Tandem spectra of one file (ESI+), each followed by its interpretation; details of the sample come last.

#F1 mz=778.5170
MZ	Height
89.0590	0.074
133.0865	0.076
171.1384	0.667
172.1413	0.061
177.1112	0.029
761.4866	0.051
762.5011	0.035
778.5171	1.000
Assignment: Likely CCCCCCCC(=O)OCCOCCOCCOCCOCCOCCOCCOCCOCCOCCOCCOCCOCCOCCO (C36H72O16, [M+NH4]+). Class: Fatty Acyls. tR 5.0 min.
Structure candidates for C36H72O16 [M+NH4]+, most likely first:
0.70 CCCCCCCC(=O)OCCOCCOCCOCCOCCOCCOCCOCCOCCOCCOCCOCCOCCOCCO
0.04 CCCCC(CC)C(=O)OCCOCCOCCOCCOCCOCCOCCOCCOCCOCCOCCOCCOCCOCCO
0.26 not listed
Peak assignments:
778.5171 precursor
761.4866 C36H73O16+ (loss of NH3)
171.1384 C10H19O2+
89.0590 C4H9O2+

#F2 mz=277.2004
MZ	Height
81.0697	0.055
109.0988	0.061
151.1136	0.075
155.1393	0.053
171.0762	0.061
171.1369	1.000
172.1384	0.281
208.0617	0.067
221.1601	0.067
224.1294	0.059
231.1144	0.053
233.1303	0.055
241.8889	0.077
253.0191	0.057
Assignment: Ion formula probably C14H29O5+. A better scan would help confirm this. tR 4.8 min.
Peak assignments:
171.1369 C10H19O2+
81.0697 C6H9+

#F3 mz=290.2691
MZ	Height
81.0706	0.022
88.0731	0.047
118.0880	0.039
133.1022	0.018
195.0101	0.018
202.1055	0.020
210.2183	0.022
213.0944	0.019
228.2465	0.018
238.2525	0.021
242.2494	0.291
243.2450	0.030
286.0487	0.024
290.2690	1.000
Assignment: Composition C16H36NO3+; not identified further. A better scan would help confirm this. tR 4.9 min.

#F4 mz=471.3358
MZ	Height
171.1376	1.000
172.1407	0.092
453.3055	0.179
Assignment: Candidate ion formulas, none certain: C24H47N4O3S+ (score 0.12, explains 65%). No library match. tR 4.9 min.

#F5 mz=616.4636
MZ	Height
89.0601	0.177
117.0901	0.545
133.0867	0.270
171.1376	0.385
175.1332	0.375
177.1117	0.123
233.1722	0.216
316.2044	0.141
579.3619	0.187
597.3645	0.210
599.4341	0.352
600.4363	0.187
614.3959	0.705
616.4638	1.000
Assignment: Ion formula probably C30H66NO11+. This ion alone may not settle the call. tR 5.0 min.

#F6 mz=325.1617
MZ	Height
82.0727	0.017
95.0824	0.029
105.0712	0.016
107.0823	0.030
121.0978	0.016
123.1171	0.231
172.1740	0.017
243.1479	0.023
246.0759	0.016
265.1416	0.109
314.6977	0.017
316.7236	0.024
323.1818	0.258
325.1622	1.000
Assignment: Ion formula probably C15H26NaO6+. tR 5.0 min.
Peak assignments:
325.1622 precursor
265.1416 C13H22NaO4+ (loss of C2H4O2)
123.1171 C9H15+

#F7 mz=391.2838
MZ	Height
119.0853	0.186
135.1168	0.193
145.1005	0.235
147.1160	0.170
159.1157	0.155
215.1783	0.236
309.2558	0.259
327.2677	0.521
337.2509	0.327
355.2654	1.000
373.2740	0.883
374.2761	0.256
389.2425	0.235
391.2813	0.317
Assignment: Ion C24H39O4+, likely [M+H]+ of C24H38O4; structure open. Class: Steroids and steroid derivatives. tR 4.9 min.
Structure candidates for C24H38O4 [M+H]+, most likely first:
0.41 12-Ketolithocholic acid, CC(CCC(=O)O)C1CCC2C3CCC4CC(O)CCC4(C)C3CC(=O)C12C
0.06 7beta-Hydroxy-12-oxo-5beta-cholan-24-oic Acid, CC(CCC(=O)O)C1CCC2C3C(O)CC4CCCCC4(C)C3CC(=O)C12C
0.06 3a,7k-chenodeoxy-cholic-acid, CC(CCC(=O)O)C1CCC2C3C(=O)CC4CC(O)CCC4(C)C3CCC12C
0.05 3beta-Hydroxy-11-oxo-5beta-cholan-24-oic Acid, CC(CCC(=O)O)C1CCC2C3CCC4CC(O)CCC4(C)C3C(=O)CC12C
0.42 not listed
Peak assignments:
391.2813 precursor
373.2740 C24H37O3+ (loss of H2O)
337.2509 C24H33O+ (loss of 3 H2O)
327.2677 C23H35O+ (loss of CH2O2 + H2O)
309.2558 C23H33+ (loss of CH6O4)
215.1783 C16H23+
159.1157 C12H15+
147.1160 C11H15+
145.1005 C11H13+
135.1168 C10H15+
119.0853 C9H11+

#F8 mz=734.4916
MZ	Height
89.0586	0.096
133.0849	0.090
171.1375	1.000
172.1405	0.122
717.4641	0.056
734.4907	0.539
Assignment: Likely CCCCCCCC(=O)OCCOCCOCCOCCOCCOCCOCCOCCOCCOCCOCCOCCOCCO (C34H68O15, [M+NH4]+). Class: Fatty Acyls. tR 5.0 min.
Structure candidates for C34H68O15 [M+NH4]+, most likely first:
0.74 CCCCCCCC(=O)OCCOCCOCCOCCOCCOCCOCCOCCOCCOCCOCCOCCOCCO
0.04 CCCCC(CC)C(=O)OCCOCCOCCOCCOCCOCCOCCOCCOCCOCCOCCOCCOCCO
0.22 not listed
Peak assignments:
734.4907 precursor
717.4641 C34H69O15+ (loss of NH3)
171.1375 C10H19O2+
89.0586 C4H9O2+

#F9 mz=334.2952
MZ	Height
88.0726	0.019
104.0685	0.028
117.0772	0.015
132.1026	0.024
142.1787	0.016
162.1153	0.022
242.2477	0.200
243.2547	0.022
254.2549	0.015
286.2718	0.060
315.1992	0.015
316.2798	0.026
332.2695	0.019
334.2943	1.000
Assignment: Ion C18H40NO4+, likely [M+H]+ of C18H39NO4; structure open. tR 4.9 min.
Peak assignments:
334.2943 precursor
286.2718 C17H36NO2+ (loss of CH4O2)
242.2477 C15H32NO+ (loss of C3H8O3)
132.1026 C6H14NO2+

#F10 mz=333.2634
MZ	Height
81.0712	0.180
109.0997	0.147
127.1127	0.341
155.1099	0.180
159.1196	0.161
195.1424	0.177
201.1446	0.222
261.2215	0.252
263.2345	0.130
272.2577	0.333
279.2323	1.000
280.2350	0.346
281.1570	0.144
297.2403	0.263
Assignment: Composition C18H37O5+; not identified further. tR 4.8 min.

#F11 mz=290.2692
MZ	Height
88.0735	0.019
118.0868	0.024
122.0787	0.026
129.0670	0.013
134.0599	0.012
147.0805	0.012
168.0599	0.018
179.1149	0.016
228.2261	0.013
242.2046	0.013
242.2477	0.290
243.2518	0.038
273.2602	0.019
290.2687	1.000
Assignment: Composition C16H36NO3+; not identified further. A better scan would help confirm this. tR 4.9 min.
Structure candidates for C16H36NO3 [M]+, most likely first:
0.30 dodecyl-hydroxy-bis(2-hydroxyethyl)azanium, CCCCCCCCCCCC[N+](O)(CCO)CCO
0.70 not listed
Peak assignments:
290.2687 precursor
242.2477 C15H32NO+ (loss of CH4O2)
118.0868 C5H12NO2+

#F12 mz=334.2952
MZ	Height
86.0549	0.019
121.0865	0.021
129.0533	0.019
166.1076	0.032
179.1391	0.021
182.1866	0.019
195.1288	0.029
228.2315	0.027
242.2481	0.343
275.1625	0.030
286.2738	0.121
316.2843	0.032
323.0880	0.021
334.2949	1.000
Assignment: Ion C18H40NO4+, likely [M+H]+ of C18H39NO4; structure open. tR 4.9 min.
Peak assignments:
334.2949 precursor
316.2843 C18H38NO3+ (loss of H2O)
286.2738 C17H36NO2+ (loss of CH4O2)
242.2481 C15H32NO+ (loss of C3H8O3)
228.2315 C14H30NO+
166.1076 C6H16NO4+
129.0533 C6H9O3+
121.0865 C5H13O3+

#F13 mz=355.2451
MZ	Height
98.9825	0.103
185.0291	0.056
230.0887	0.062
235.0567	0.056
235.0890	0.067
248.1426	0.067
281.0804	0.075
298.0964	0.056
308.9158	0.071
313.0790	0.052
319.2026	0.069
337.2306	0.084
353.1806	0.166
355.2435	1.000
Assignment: Ion formula probably C18H36NaO5+. This ion alone may not settle the call. tR 4.7 min.

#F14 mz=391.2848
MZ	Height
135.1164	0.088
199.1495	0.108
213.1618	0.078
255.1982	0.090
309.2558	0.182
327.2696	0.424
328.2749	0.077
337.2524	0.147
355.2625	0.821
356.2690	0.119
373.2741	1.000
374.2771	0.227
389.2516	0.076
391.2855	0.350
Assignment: Tentatively 12-Ketolithocholic acid, CC(CCC(=O)O)C1CCC2C3CCC4CC(O)CCC4(C)C3CC(=O)C12C (C24H38O4, [M+H]+). Class: Steroids and steroid derivatives. tR 4.8 min.
Structure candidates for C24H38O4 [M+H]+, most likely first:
0.57 12-Ketolithocholic acid, CC(CCC(=O)O)C1CCC2C3CCC4CC(O)CCC4(C)C3CC(=O)C12C
0.07 CC(CCC(=O)O)C1CCC2C3CCC4CCCCC4(C)C3C(=O)C(O)C12C
0.04 3beta-Hydroxy-11-oxo-5beta-cholan-24-oic Acid, CC(CCC(=O)O)C1CCC2C3CCC4CC(O)CCC4(C)C3C(=O)CC12C
0.04 3a,7k-chenodeoxy-cholic-acid, CC(CCC(=O)O)C1CCC2C3C(=O)CC4CC(O)CCC4(C)C3CCC12C
0.04 7beta-Hydroxy-12-oxo-5beta-cholan-24-oic Acid, CC(CCC(=O)O)C1CCC2C3C(O)CC4CCCCC4(C)C3CC(=O)C12C
0.24 not listed
Peak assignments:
391.2855 precursor
373.2741 C24H37O3+ (loss of H2O)
356.2690 C24H36O2+•
355.2625 C24H35O2+ (loss of 2 H2O)
337.2524 C24H33O+ (loss of 3 H2O)
327.2696 C23H35O+ (loss of CH2O2 + H2O)
309.2558 C23H33+ (loss of CH6O4)
135.1164 C10H15+

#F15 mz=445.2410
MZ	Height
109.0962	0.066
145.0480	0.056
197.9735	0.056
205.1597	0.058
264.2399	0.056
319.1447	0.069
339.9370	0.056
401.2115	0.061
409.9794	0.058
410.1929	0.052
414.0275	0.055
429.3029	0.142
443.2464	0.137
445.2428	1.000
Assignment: Ion formula probably C20H38NaO9+. A better scan would help confirm this. tR 4.9 min.

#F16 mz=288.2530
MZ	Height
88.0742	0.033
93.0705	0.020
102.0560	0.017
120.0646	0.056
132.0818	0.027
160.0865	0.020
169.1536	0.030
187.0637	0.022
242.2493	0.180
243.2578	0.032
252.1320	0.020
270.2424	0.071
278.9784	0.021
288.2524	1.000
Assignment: Ion formula probably C16H34NO3+. A better scan would help confirm this. tR 4.7 min.

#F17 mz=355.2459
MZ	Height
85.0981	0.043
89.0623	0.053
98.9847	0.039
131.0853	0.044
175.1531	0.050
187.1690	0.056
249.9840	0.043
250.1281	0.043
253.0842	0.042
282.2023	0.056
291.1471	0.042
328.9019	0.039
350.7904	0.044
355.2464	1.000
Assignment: Ion formula probably C18H36NaO5+. This ion alone may not settle the call. tR 4.7 min.

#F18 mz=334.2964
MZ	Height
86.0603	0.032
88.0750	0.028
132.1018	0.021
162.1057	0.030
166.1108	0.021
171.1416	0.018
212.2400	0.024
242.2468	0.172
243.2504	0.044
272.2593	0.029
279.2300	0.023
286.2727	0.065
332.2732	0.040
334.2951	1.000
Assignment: Ion formula probably C18H40NO4+. A better scan would help confirm this. tR 4.9 min.
Peak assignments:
334.2951 precursor
286.2727 C17H36NO2+ (loss of CH4O2)
272.2593 C16H34NO2+ (loss of C2H6O2)
242.2468 C15H32NO+ (loss of C3H8O3)
132.1018 C6H14NO2+
88.0750 C4H10NO+
86.0603 C4H8NO+

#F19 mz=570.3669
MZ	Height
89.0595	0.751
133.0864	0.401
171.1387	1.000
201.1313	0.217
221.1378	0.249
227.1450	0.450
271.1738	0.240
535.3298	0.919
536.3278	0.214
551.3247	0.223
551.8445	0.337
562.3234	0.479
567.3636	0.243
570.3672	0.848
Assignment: Neutral losses: H2O + NH3 to 535.3298. By mass alone: 89.0595 C4H9O2+. Possible markers: 89.0595 (polyethylene glycol unit). No formula scored well. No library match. tR 5.0 min.

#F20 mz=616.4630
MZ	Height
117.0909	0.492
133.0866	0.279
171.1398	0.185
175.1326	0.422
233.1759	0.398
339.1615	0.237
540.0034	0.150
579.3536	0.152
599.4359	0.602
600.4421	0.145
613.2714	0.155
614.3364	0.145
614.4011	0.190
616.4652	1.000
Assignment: Composition C30H66NO11+; not identified further. A better scan would help confirm this. tR 5.0 min.

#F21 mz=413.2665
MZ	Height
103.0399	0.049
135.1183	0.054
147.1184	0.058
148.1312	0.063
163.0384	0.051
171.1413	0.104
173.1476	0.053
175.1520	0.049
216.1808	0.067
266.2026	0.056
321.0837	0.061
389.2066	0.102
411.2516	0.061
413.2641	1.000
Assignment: Ion formula probably C24H38NaO4+. A better scan would help confirm this. tR 4.9 min.

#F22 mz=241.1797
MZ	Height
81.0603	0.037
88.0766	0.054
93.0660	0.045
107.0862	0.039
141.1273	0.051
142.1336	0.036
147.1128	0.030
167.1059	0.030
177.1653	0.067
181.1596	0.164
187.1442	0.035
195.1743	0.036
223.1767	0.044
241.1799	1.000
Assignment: Ion formula probably C14H25O3+. A better scan would help confirm this. tR 4.9 min.

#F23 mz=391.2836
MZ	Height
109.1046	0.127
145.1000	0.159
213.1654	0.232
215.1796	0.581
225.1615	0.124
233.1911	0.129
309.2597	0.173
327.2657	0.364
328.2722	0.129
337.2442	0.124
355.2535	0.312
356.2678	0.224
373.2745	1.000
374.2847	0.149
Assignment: Composition C24H39O4+; not identified further. Class: Steroids and steroid derivatives. A better scan would help confirm this. tR 4.8 min.
Structure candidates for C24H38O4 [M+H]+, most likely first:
0.37 12-Ketolithocholic acid, CC(CCC(=O)O)C1CCC2C3CCC4CC(O)CCC4(C)C3CC(=O)C12C
0.06 7beta-Hydroxy-12-oxo-5beta-cholan-24-oic Acid, CC(CCC(=O)O)C1CCC2C3C(O)CC4CCCCC4(C)C3CC(=O)C12C
0.05 3a,7k-chenodeoxy-cholic-acid, CC(CCC(=O)O)C1CCC2C3C(=O)CC4CC(O)CCC4(C)C3CCC12C
0.04 3beta-Hydroxy-11-oxo-5beta-cholan-24-oic Acid, CC(CCC(=O)O)C1CCC2C3CCC4CC(O)CCC4(C)C3C(=O)CC12C
0.48 not listed
Peak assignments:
373.2745 C24H37O3+ (loss of H2O)
327.2657 C23H35O+ (loss of CH2O2 + H2O)
215.1796 C16H23+
145.1000 C11H13+

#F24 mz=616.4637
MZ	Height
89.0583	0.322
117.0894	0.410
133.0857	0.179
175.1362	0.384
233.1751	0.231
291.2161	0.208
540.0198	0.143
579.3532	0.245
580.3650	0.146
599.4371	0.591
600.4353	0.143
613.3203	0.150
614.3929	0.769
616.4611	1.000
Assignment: Composition C30H66NO11+; not identified further. A better scan would help confirm this. tR 5.0 min.

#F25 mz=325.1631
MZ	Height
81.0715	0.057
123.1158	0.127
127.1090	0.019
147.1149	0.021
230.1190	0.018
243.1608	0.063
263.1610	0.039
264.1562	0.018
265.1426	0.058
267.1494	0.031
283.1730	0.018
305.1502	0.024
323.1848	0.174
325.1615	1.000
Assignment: Ion formula probably C15H26NaO6+. A better scan would help confirm this. tR 5.0 min.

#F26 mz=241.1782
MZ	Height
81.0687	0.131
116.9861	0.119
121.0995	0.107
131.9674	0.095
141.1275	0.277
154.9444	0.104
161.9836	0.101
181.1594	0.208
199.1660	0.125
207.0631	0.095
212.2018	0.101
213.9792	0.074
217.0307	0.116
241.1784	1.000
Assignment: Composition C14H25O3+; not identified further. A better scan would help confirm this. tR 4.9 min.

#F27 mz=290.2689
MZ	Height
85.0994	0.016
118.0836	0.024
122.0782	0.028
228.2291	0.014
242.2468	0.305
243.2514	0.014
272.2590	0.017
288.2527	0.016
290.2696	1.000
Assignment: Composition C16H36NO3+; not identified further. A better scan would help confirm this. tR 4.9 min.
Structure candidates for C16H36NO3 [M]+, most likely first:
0.30 dodecyl-hydroxy-bis(2-hydroxyethyl)azanium, CCCCCCCCCCCC[N+](O)(CCO)CCO
0.70 not listed
Peak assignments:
290.2696 precursor
272.2590 C16H34NO2+ (loss of H2O)
242.2468 C15H32NO+ (loss of CH4O2)

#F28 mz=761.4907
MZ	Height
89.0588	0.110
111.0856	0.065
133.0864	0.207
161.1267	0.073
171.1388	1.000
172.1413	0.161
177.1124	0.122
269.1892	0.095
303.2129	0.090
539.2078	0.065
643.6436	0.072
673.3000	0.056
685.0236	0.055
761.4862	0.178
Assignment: Ion formula probably C36H73O16+. tR 5.0 min.

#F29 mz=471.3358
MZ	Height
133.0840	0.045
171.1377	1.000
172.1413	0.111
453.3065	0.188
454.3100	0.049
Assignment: Candidate ion formulas, none certain: C24H47N4O3S+ (score 0.10, explains 65%). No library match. tR 4.9 min.

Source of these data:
Organism: Homo sapiens
Acquired on: maXis
Study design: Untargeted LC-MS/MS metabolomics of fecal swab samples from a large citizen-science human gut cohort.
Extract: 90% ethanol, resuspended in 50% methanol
Material: feces
Clinical group: unhealthy (not otherwise specified)
Data set: AmericanGut3K dataset
Repository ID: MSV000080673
